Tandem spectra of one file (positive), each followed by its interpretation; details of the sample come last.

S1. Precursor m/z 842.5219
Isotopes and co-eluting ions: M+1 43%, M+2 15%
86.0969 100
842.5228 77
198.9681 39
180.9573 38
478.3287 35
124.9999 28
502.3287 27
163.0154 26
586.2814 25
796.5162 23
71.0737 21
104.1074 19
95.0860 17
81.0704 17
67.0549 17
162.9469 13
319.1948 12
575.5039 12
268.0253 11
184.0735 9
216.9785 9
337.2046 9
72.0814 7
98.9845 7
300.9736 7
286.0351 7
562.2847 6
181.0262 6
Precursor loses CH2O2 to 796.5162. By mass alone: 104.1074 C5H14NO+, 95.0860 C7H11+, 86.0969 C5H12N+, 81.0704 C6H9+, 72.0814 C4H10N+, 67.0549 C5H7+. Often a marker: 104.1074 (choline); isomers are possible. tR 11.6 min. Energy setting: 40.

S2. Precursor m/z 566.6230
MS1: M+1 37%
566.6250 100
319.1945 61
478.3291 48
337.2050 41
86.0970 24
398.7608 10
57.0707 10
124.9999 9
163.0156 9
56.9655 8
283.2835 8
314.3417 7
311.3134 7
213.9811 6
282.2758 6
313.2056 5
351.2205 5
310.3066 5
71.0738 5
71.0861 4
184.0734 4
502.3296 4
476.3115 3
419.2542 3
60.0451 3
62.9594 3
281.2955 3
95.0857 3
Tentative composition C38H80NO+. This spectrum alone may not be enough to confirm it. Some main peaks are unassigned, so the spectrum may be mixed. tR 11.6 min. Energy setting: 40.

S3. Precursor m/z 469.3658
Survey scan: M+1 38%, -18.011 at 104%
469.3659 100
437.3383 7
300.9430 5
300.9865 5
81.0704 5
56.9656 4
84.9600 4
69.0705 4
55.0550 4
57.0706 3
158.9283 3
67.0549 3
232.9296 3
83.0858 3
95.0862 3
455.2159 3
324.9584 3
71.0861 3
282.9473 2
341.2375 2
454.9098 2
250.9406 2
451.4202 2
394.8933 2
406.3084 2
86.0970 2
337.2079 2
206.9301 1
By mass alone: 95.0862 C7H11+, 86.0970 C5H12N+, 83.0858 C6H11+, 81.0704 C6H9+, 71.0861 C5H11+, 69.0705 C5H9+, 67.0549 C5H7+, 57.0706 C4H9+, 55.0550 C4H7+. Often a marker: 86.0970 (leucine or isoleucine immonium); isomers are possible. tR 11.6 min. Energy setting: 40.

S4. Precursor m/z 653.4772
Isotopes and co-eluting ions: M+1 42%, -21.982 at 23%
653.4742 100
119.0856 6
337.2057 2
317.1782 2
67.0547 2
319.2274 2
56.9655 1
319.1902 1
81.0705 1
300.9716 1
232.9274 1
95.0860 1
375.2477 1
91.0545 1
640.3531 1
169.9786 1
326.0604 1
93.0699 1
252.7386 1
Tentative composition C39H66NaO6+. This spectrum alone may not be enough to confirm it. tR 11.6 min. Energy setting: 40.
Annotated peaks: 67.0547: C5H7+; 81.0705: C6H9+; 91.0545: C7H7+; 93.0699: C7H9+; 95.0860: C7H11+; 119.0856: C9H11+; 319.2274: C20H31O3+; 653.4742: C39H66NaO6+ (precursor)

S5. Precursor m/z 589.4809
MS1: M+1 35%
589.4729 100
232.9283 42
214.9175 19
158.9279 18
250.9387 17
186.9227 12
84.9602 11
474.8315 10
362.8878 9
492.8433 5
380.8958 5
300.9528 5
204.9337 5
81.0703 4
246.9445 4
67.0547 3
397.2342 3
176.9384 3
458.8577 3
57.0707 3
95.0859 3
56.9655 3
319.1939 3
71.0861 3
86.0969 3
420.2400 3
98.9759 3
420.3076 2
By mass alone: 95.0859 C7H11+, 86.0969 C5H12N+, 81.0703 C6H9+, 71.0861 C5H11+, 67.0547 C5H7+, 57.0707 C4H9+. tR 11.6 min. Energy setting: 40.

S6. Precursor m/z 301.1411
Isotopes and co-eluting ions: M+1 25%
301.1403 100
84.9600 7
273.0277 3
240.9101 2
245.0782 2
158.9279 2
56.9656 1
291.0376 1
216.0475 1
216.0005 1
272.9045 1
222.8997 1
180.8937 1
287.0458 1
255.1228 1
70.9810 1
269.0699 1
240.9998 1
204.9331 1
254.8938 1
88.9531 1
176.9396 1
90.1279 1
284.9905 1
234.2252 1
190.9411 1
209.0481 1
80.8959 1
Tentative composition C16H22NaO4+. This scan alone may not settle the call. tR 11.6 min. Energy setting: 40.

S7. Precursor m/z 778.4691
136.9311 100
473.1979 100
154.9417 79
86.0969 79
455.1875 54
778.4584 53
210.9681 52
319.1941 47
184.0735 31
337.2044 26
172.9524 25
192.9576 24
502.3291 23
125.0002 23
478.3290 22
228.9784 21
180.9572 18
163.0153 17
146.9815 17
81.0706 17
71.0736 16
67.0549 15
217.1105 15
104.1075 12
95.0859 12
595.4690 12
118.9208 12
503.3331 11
By mass alone: 104.1075 C5H14NO+, 95.0859 C7H11+, 86.0969 C5H12N+, 81.0706 C6H9+, 67.0549 C5H7+. The spectrum may be mixed. tR 11.6 min. Energy setting: 40.

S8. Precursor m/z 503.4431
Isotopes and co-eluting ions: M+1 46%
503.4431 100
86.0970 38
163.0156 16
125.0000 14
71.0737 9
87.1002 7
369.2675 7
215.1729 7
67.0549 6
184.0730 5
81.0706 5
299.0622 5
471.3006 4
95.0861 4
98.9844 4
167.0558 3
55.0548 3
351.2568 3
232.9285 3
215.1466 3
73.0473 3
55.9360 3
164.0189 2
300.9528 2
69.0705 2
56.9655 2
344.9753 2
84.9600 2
By mass alone: 95.0861 C7H11+, 86.0970 C5H12N+, 81.0706 C6H9+, 69.0705 C5H9+, 67.0549 C5H7+, 55.0548 C4H7+. tR 11.6 min. Energy setting: 40.

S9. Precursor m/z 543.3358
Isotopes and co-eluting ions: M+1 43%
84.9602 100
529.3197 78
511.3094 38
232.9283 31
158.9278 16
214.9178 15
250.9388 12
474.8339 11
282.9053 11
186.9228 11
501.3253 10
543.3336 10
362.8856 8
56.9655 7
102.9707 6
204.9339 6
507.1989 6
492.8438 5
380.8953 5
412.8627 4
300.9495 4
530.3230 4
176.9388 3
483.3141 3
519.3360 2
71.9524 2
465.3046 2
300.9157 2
Precursor loses CH4O to 511.3094, C2H2O to 501.3253. tR 11.6 min. Energy setting: 40.

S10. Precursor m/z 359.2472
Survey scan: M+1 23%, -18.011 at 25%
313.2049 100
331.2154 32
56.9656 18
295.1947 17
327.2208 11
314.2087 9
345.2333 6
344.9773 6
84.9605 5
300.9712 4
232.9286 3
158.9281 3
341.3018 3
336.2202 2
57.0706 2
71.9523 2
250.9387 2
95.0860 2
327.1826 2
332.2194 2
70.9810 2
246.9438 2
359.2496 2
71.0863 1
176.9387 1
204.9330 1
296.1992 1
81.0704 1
Precursor loses CH4O to 327.2208, C2H6O to 313.2049. tR 11.6 min. Energy setting: 40.

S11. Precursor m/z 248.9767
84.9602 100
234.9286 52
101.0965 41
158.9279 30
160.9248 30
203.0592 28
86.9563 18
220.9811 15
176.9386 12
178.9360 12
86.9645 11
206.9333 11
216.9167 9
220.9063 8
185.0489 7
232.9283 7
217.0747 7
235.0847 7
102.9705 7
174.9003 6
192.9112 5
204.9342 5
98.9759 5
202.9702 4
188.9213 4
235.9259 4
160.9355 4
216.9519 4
Likely inorganic or metal-containing ion. The spectrum may be mixed. tR 11.6 min. Energy setting: 40.

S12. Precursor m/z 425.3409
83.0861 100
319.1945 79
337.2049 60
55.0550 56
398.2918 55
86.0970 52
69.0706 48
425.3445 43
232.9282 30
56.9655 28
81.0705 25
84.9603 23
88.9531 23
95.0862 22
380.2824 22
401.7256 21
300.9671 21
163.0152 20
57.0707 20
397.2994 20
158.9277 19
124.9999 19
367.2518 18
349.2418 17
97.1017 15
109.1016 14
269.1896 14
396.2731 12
By mass alone: 109.1016 C8H13+, 97.1017 C7H13+, 95.0862 C7H11+, 86.0970 C5H12N+, 83.0861 C6H11+, 81.0705 C6H9+, 69.0706 C5H9+, 57.0707 C4H9+, 55.0550 C4H7+. The spectrum may be mixed. tR 11.6 min. Energy setting: 40.

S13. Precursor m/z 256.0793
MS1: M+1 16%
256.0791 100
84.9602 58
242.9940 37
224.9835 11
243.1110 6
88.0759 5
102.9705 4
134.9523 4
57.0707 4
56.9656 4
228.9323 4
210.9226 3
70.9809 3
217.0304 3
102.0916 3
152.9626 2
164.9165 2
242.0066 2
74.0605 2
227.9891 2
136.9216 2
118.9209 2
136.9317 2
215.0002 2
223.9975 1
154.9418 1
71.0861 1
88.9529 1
By mass alone: 88.0759 C4H10NO+, 57.0707 C4H9+. tR 11.6 min. Energy setting: 40.

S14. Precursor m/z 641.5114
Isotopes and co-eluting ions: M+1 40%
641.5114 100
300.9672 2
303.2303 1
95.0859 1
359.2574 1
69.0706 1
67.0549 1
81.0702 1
Composition C39H70NaO5+; not identified further. Class: Glycerolipids. tR 11.6 min. Energy setting: 40.
Annotated peaks: 67.0549: C5H7+; 69.0706: C5H9+; 81.0702: C6H9+; 95.0859: C7H11+; 303.2303: C18H32NaO2+; 641.5114: C39H70NaO5+ (precursor)

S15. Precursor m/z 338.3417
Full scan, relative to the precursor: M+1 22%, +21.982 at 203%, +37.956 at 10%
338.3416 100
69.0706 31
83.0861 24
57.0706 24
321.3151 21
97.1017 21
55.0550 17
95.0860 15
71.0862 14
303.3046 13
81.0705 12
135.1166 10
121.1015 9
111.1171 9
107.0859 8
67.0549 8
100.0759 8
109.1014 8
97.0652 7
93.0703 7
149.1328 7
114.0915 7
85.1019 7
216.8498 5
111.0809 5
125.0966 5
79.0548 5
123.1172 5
Ion C22H44NO+, likely [M+H]+ of C22H43NO; structure open. Class: Fatty Acyls. tR 11.6 min. Energy setting: 40.
Annotated peaks: 55.0550: C4H7+; 57.0706: C4H9+; 67.0549: C5H7+; 69.0706: C5H9+; 71.0862: C5H11+; 79.0548: C6H7+; 81.0705: C6H9+; 83.0861: C6H11+; 85.1019: C6H13+; 93.0703: C7H9+; 95.0860: C7H11+; 97.0652: C6H9O+; 97.1017: C7H13+; 100.0759: C5H10NO+; 107.0859: C8H11+; 109.1014: C8H13+; 111.0809: C7H11O+; 111.1171: C8H15+; 114.0915: C6H12NO+; 121.1015: C9H13+; 123.1172: C9H15+; 125.0966: C8H13O+; 135.1166: C10H15+; 149.1328: C11H17+; 303.3046: C22H39+; 321.3151: C22H41O+; 338.3416: C22H44NO+ (precursor)

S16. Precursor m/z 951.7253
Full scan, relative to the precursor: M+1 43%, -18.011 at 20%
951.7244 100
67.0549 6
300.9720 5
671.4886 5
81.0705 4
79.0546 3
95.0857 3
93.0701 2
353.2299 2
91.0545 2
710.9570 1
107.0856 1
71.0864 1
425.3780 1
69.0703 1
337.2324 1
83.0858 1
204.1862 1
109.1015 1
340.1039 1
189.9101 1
Tentative composition C57H100NaO9+. tR 11.6 min. Energy setting: 40.
Annotated peaks: 67.0549: C5H7+; 69.0703: C5H9+; 71.0864: C5H11+; 79.0546: C6H7+; 81.0705: C6H9+; 83.0858: C6H11+; 91.0545: C7H7+; 93.0701: C7H9+; 95.0857: C7H11+; 107.0856: C8H11+; 109.1015: C8H13+; 353.2299: C18H34NaO5+; 951.7244: C57H100NaO9+ (precursor)

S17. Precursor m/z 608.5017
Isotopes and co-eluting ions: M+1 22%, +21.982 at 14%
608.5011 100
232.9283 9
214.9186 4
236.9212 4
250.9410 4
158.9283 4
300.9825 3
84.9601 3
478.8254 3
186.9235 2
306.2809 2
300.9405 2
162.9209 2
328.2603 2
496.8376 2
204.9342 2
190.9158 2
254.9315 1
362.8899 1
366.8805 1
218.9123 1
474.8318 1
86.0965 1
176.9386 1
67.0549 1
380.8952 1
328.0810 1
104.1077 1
Likely inorganic or metal-containing ion. tR 11.6 min. Energy setting: 40.

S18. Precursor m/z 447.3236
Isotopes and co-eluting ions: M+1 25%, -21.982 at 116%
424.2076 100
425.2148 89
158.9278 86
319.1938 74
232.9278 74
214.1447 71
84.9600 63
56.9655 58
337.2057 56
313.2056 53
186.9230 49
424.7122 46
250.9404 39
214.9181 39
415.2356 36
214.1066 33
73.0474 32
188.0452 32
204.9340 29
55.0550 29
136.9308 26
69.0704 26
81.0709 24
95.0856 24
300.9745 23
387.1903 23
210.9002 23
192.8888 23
By mass alone: 95.0856 C7H11+, 69.0704 C5H9+, 55.0550 C4H7+. tR 11.6 min. Energy setting: 40.

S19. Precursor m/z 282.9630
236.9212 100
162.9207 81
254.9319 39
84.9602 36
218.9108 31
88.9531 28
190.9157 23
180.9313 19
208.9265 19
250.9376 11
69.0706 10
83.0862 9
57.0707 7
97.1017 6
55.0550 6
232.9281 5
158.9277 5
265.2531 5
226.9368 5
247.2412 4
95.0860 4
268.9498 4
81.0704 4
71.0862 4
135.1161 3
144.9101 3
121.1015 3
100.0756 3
Precursor loses C2H4 to 254.9319, C2H6O to 236.9212. By mass alone: 69.0706 C5H9+, 57.0707 C4H9+, 55.0550 C4H7+. The spectrum may be mixed. tR 11.6 min. Energy setting: 40.

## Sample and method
Source: Triticum aestivum
Mass spectrometer: Thermo Q Exactive HF-X Orbitrap
Extract: 80% methanol
Method: positive polarity, C18
Strain: Zhengmai 7698
Material: grain
This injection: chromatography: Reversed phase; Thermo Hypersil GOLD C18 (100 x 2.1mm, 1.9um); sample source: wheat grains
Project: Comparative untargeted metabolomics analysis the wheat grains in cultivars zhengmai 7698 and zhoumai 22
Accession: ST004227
